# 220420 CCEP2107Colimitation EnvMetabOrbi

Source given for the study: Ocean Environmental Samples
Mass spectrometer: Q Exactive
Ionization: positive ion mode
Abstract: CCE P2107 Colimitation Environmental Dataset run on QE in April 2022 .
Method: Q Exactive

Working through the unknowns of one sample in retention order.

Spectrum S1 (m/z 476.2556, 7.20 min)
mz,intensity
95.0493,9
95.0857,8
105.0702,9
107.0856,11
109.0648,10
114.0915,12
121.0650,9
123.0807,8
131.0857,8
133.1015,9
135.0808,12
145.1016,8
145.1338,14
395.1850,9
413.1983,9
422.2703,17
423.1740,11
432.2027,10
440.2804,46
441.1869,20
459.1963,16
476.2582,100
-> Fragments with one fitting formula: 145.1338 C7H17N2O+, 145.1016 C11H13+, 135.0808 C9H11O+, 133.1015 C10H13+, 131.0857 C10H11+, 123.0807 C8H11O+, 121.0650 C8H9O+, 114.0915 C6H12NO+, 109.0648 C7H9O+, 107.0856 C8H11+, 105.0702 C8H9+, 95.0857 C7H11+, 95.0493 C6H7O+. No confident formula. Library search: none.

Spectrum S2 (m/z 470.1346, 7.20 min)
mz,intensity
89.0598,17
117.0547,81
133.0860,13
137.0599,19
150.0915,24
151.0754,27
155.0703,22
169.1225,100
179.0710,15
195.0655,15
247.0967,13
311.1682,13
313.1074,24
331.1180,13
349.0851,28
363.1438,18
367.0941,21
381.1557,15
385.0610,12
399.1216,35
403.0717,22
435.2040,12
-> Fragments with one fitting formula: 169.1225 C10H17O2+, 155.0703 C8H11O3+, 151.0754 C9H11O2+, 150.0915 C9H12NO+, 137.0599 C8H9O2+, 133.0860 C6H13O3+, 117.0547 C5H9O3+, 89.0598 C4H9O2+. Often a marker: 89.0598 (polyethylene glycol unit); isomers are possible. Ranked ion formulas (unconfirmed): C23H26ClNNaO6+, score 0.11. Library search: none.

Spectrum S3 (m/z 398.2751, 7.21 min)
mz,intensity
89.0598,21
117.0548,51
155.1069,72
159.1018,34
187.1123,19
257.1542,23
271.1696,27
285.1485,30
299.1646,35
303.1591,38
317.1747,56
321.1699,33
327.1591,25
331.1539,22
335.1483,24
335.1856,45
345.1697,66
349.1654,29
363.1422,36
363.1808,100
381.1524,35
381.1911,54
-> Composition C18H40NO8+; not identified further. This scan alone may not settle the call. Some main peaks are unassigned, so the spectrum may be mixed.

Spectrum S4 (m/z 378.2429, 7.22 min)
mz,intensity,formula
81.0702,4,C6H9+
85.0650,4,C5H9O+
93.0700,4,C7H9+
95.0856,3,C7H11+
105.0701,4,C8H9+
107.0855,4,C8H11+
109.1014,4,C8H13+
158.0966,4,C11H12N+
187.1483,4,C14H19+ (loss of C11H13NO2)
209.1341,4,
212.1432,6,C15H18N+ (loss of C10H14O2)
214.1591,4,C15H20N+ (loss of C10H12O2)
225.1492,5,
269.1543,4,C18H21O2+ (loss of C7H11N)
297.1492,6,
315.1597,10,
325.1436,4,
343.1549,13,
343.1919,4,
361.1652,16,
361.2029,4,
378.2432,100,precursor
-> Tentative composition C25H32NO2+. This scan alone may not settle the call.

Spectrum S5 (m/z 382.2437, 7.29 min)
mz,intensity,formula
87.0442,10,C4H7O2+
89.0598,16,C4H9O2+
99.0441,7,C5H7O2+
103.0391,49,C4H7O3+
121.1012,5,C9H13+
133.0861,9,C6H13O3+
139.1118,4,C9H15O+
150.1279,5,C10H16N+
163.0968,11,C7H15O4+
183.1381,100,C11H19O2+ (loss of C6H17NO6)
191.0915,5,C8H15O5+ (loss of C9H21NO3)
195.1228,24,C8H19O5+ (loss of C9H17NO3)
197.1536,11,C12H21O2+ (loss of C5H15NO6)
209.1021,9,C8H17O6+ (loss of C9H19NO2)
301.1800,6,
319.1540,5,
319.1906,5,
329.1749,7,
347.1481,7,
347.1860,12,
365.1589,7,
365.1967,8,
-> Likely formula C17H32O8 ([M+NH4]+, ion C17H36NO8+). This scan alone may not settle the call.

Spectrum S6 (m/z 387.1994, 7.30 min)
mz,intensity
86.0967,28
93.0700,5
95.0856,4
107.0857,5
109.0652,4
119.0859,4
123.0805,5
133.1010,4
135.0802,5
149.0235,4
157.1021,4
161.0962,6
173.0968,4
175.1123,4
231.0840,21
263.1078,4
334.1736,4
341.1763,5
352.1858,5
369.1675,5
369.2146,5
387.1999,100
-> Fragments with one fitting formula: 135.0802 C9H11O+, 133.1010 C10H13+, 123.0805 C8H11O+, 119.0859 C9H11+, 109.0652 C7H9O+, 107.0857 C8H11+, 95.0856 C7H11+, 93.0700 C7H9+, 86.0967 C5H12N+. Often a marker: 86.0967 (leucine or isoleucine immonium); isomers are possible. No confident formula. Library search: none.

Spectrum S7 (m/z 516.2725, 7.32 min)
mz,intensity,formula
86.0967,22,C5H12N+
104.1071,96,C5H14NO+
125.0000,9,C2H6O4P+
184.0736,100,C5H15NO4P+
498.2614,7,C25H41NO7P+ (loss of H2O)
516.2713,18,precursor
-> Tentatively the lipid LPC 17:5;O (C25H42NO8P, [M+H]+).

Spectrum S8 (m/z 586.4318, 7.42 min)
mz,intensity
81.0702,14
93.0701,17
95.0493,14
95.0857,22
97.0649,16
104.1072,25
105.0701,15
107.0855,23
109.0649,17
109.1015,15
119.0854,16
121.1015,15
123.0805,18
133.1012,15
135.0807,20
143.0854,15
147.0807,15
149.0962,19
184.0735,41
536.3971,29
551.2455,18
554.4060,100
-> Precursor loses CH4O to 554.4060. Fragments with one fitting formula: 149.0962 C10H13O+, 143.0854 C11H11+, 135.0807 C9H11O+, 133.1012 C10H13+, 123.0805 C8H11O+, 121.1015 C9H13+, 119.0854 C9H11+, 109.1015 C8H13+, 109.0649 C7H9O+, 107.0855 C8H11+, 105.0701 C8H9+, 104.1072 C5H14NO+, 97.0649 C6H9O+, 95.0857 C7H11+, 95.0493 C6H7O+, 93.0701 C7H9+, 81.0702 C6H9+. Often a marker: 104.1072 (choline); isomers are possible. No confident formula. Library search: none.

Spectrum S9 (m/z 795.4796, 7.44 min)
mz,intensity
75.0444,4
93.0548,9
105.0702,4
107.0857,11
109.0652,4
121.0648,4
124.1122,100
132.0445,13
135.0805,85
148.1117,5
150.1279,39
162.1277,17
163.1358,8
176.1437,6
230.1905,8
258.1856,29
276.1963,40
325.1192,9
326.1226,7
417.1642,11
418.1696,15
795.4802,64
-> Fragments with one fitting formula: 162.1277 C11H16N+, 150.1279 C10H16N+, 135.0805 C9H11O+, 124.1122 C8H14N+, 107.0857 C8H11+, 93.0548 C3H9O3+. No confident formula. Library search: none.

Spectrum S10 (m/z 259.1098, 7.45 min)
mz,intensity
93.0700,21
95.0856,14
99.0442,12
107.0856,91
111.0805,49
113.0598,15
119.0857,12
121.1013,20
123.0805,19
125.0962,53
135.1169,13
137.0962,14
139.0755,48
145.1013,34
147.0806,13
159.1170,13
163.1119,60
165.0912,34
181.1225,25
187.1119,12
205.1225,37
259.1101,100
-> Ranked ion formulas (unconfirmed): C12H20O4P+, score 0.75; C13H20ClO3+, score 0.17. Under C12H20O4P+: fragment formulas: 163.1119 C11H15O+, 159.1170 C12H15+, 147.0806 C10H11O+, 145.1013 C11H13+, 137.0962 C9H13O+, 135.1169 C10H15+, 125.0962 C8H13O+, 123.0805 C8H11O+, 121.1013 C9H13+, 119.0857 C9H11+, 111.0805 C7H11O+, 107.0856 C8H11+, 95.0856 C7H11+, 93.0700 C7H9+. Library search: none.

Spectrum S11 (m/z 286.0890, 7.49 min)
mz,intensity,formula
182.0497,21,C6H8N5S+ (loss of C5H9Cl)
194.0497,58,C7H8N5S+ (loss of C4H9Cl)
231.0703,6,
248.0967,11,
250.1125,100,C11H16N5S+ (loss of HCl)
251.1647,3,
268.1346,2,
269.1385,3,
-> Likely formula C11H16ClN5S ([M+H]+, ion C11H17ClN5S+).

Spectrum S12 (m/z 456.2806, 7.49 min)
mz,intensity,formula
81.0338,13,C5H5O+
83.0858,13,C6H11+
87.0442,13,C4H7O2+
89.0599,23,C4H9O2+
99.0441,7,C5H7O2+
103.0391,89,C4H7O3+
107.0856,7,C8H11+
111.0807,14,C7H11O+
125.0964,7,C8H13O+
131.0705,8,C6H11O3+
133.0861,13,C6H13O3+
135.0805,7,C9H11O+
143.1068,19,C8H15O2+
147.0654,7,C6H11O4+
155.1068,100,C9H15O2+
187.1332,7,C10H19O3+
232.0832,15,
297.1543,12,C12H25O8+ (loss of C8H17NO2)
375.1808,7,
393.1941,7,
403.1671,8,
421.1806,13,
-> Likely formula C20H38O10 ([M+NH4]+, ion C20H42NO10+).

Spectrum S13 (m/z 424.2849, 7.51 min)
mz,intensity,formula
91.0544,4,C7H7+
107.0856,5,C8H11+
119.0855,6,C9H11+
133.1011,6,C10H13+
152.0707,4,C8H10NO2+
161.0962,5,C11H13O+
283.1690,5,C19H23O2+ (loss of C8H15NO)
325.1800,5,C21H25O3+ (loss of C6H13N)
329.1380,4,
329.1752,6,
343.1541,5,
343.1905,9,
353.1745,4,
361.1641,7,
361.2019,6,
371.1855,11,
389.1571,9,
389.1967,19,
406.2744,6,C27H36NO2+ (loss of H2O)
407.1587,6,
407.2137,11,
424.2848,100,precursor
-> Tentative composition C27H38NO3+. The call may need more than this one scan.

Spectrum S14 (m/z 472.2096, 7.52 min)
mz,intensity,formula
95.0492,23,C6H7O+
101.0599,10,C5H9O2+
107.0493,68,C7H7O+
127.0755,12,C7H11O2+
155.0704,21,C8H11O3+
171.0806,96,C12H11O+
173.0962,27,C12H13O+
187.1119,13,C13H15O+
193.1014,17,C15H13+
197.0963,94,C14H13O+
211.1120,72,C15H15O+
215.1071,14,C14H15O2+
221.0965,32,C16H13O+
235.1125,10,C17H15O+
237.1281,11,C17H17O+
241.0628,17,C12H14ClO3+
247.0888,100,C15H16ClO+
265.0991,20,C15H18ClO2+
347.1646,16,C20H26ClNO2+•
365.1746,17,C20H28ClNO3+•
401.1513,11,C23H26ClO4+ (loss of H9NO3)
419.1624,19,C23H28ClO5+ (loss of 2 H2O + NH3)
-> Tentative composition C23H35ClNO7+.

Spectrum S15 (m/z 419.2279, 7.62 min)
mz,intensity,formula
83.0493,5,C5H7O+
101.0598,13,C5H9O2+
111.0442,29,C6H7O2+
129.0547,17,C6H9O3+
147.0653,7,C6H11O4+
183.1017,4,C10H15O3+
201.1123,100,C10H17O4+
273.1698,18,C14H25O5+ (loss of C6H10O4)
401.2179,21,C20H33O8+ (loss of H2O)
-> [M+H]+ of C20H34O9; probably (AA-BD)2 linear, O=C(O)CCCCC(=O)OCCCCOC(=O)CCCCC(=O)OCCCCO or a near isomer.
Chance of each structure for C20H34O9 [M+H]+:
- (AA-BD)2 linear, O=C(O)CCCCC(=O)OCCCCOC(=O)CCCCC(=O)OCCCCO (0.18)
- other (0.82)

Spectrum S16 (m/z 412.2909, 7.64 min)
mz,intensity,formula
81.0701,5,C6H9+
83.0858,10,C6H11+
89.0599,39,C4H9O2+
97.1013,45,C7H13+
99.0441,8,C5H7O2+
107.0856,7,C8H11+
117.0547,8,C5H9O3+
125.0962,70,C8H13O+
133.0860,30,C6H13O3+
139.1119,5,C9H15O+
141.0911,11,C8H13O2+
145.0861,5,C7H13O3+
157.1226,92,C9H17O2+
169.1225,24,C10H17O2+
177.1123,7,C8H17O4+
183.1382,100,C11H19O2+
239.1490,12,C10H23O6+ (loss of C9H19NO2)
345.1700,4,
359.1859,5,
377.1577,5,
377.1969,8,
395.1624,4,
-> Likely formula C19H38O8 ([M+NH4]+, ion C19H42NO8+). This scan alone may not settle the call.

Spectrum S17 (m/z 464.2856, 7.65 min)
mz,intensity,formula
81.0701,43,C6H9+
83.0492,37,C5H7O+
95.0495,35,C6H7O+
107.0854,49,C8H11+
109.0648,33,C7H9O+
109.1011,35,C8H13+
119.0858,37,C9H11+
121.1014,43,C9H13+
133.1011,34,C10H13+
135.0807,33,C9H11O+
145.1013,36,C11H13+
201.1121,65,C10H17O4+
270.2072,50,C15H28NO3+ (loss of C7H14O6)
355.1908,33,
383.1820,41,
383.2272,41,C17H35O9+ (loss of C5H7N)
401.2008,43,
411.2243,64,
429.1841,100,
429.2327,51,
447.1930,87,
447.2458,34,
-> Tentative composition C22H42NO9+. This scan alone may not settle the call.

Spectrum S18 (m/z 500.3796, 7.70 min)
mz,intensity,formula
83.0494,3,
89.0598,6,C4H9O2+
95.0492,4,C6H7O+
95.0856,3,
97.0649,3,
99.0441,3,
107.0855,4,
109.0648,4,
115.0755,8,C6H11O2+
117.0547,100,C5H9O3+
117.0911,36,C6H13O2+
119.0857,3,
121.1011,3,
129.0911,8,C7H13O2+
133.0861,5,C6H13O3+
141.0911,33,C8H13O2+
145.1013,3,
161.0811,13,C7H13O4+
173.1174,7,C9H17O3+
175.1331,19,C9H19O3+
233.1746,8,C12H25O4+
355.1965,3,
-> [M+NH4]+ of C24H50O9; probably PPG (8), CC(O)COC(C)COC(C)COC(C)COC(C)COC(C)COC(C)COC(C)CO or a near isomer. Class: Organooxygen compounds.
Chance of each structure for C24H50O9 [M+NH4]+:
- PPG (8), CC(O)COC(C)COC(C)COC(C)COC(C)COC(C)COC(C)COC(C)CO (0.30)
- other (0.70)

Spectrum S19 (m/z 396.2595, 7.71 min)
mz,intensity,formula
77.0600,5,C3H9O2+
87.0442,31,C4H7O2+
89.0598,10,C4H9O2+
93.0701,4,
95.0855,4,
97.0649,4,C6H9O+
99.0441,8,C5H7O2+
103.0390,53,C4H7O3+
103.0754,8,C5H11O2+
107.0703,5,C4H11O3+
107.0856,6,C8H11+
135.1168,15,C10H15+
153.1274,11,C10H17O+
163.0966,63,C7H15O4+
191.0915,25,C8H15O5+
197.1537,100,C12H21O2+ (loss of C6H17NO6)
209.1021,67,C8H17O6+ (loss of C10H21NO2)
333.1696,4,
343.1910,4,
361.1637,7,
361.2043,4,
379.1747,7,
-> Likely formula C18H34O8 ([M+NH4]+, ion C18H38NO8+).

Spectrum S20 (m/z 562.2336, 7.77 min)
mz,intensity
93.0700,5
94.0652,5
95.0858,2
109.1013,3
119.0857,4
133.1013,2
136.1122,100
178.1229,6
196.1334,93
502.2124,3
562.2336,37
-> Ranked ion formulas (unconfirmed): C21H40NO16+, score 0.51; C34H32N3O5+, score 0.08. Under C21H40NO16+: fragments: 196.1334 C11H18NO2+, 178.1229 C11H16NO+, 136.1122 C9H14N+, 119.0857 C9H11+, 94.0652 C6H8N+, 93.0700 C7H9+. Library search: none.

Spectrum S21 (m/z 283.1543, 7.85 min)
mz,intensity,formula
81.0701,3,
83.0494,4,C5H7O+
83.0857,18,C6H11+
85.0286,21,C4H5O2+ (loss of C11H18O3)
97.0285,3,
99.0442,3,
107.0856,50,C8H11+ (loss of C7H12O5)
121.1013,4,C9H13+ (loss of C6H10O5)
125.0962,100,C8H13O+ (loss of C7H10O4)
139.0755,15,C8H11O2+ (loss of C7H12O3)
139.1118,9,C9H15O+ (loss of C6H8O4)
141.0547,25,C7H9O3+ (loss of C8H14O2)
145.1013,15,C11H13+ (loss of C4H10O5)
149.0599,29,C9H9O2+ (loss of C6H14O3)
159.1170,3,
163.1118,3,
165.0912,7,C10H13O2+ (loss of C5H10O3)
181.1225,43,C11H17O2+ (loss of C4H6O3)
187.1119,10,C13H15O+ (loss of C2H8O4)
205.1225,26,C13H17O2+ (loss of C2H6O3)
223.1331,73,C13H19O3+ (loss of C2H4O2)
247.1694,5,
-> Likely formula C15H22O5 ([M+H]+, ion C15H23O5+).

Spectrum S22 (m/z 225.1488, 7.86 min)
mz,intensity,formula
81.0691,4,
85.0275,15,C4H5O2+ (loss of C9H16O)
93.0699,3,
95.0846,4,
107.0857,15,C8H11+ (loss of C5H10O3)
121.1013,23,C9H13+ (loss of C4H8O3)
123.0806,4,
123.1169,11,C9H15+ (loss of C4H6O3)
125.0963,12,C8H13O+ (loss of C5H8O2)
137.0598,5,C8H9O2+ (loss of C5H12O)
139.1119,13,C9H15O+ (loss of C4H6O2)
149.0964,10,C10H13O+ (loss of C3H8O2)
151.0756,10,C9H11O2+ (loss of C4H10O)
153.1108,4,
164.1065,8,
165.0905,7,C10H13O2+ (loss of C3H8O)
165.1099,22,
167.1069,11,C10H15O2+ (loss of C3H6O)
179.1063,11,C11H15O2+ (loss of C2H6O)
179.1254,5,
207.1381,15,C13H19O2+ (loss of H2O)
207.1573,100,
-> Likely formula C13H20O3 ([M+H]+, ion C13H21O3+).
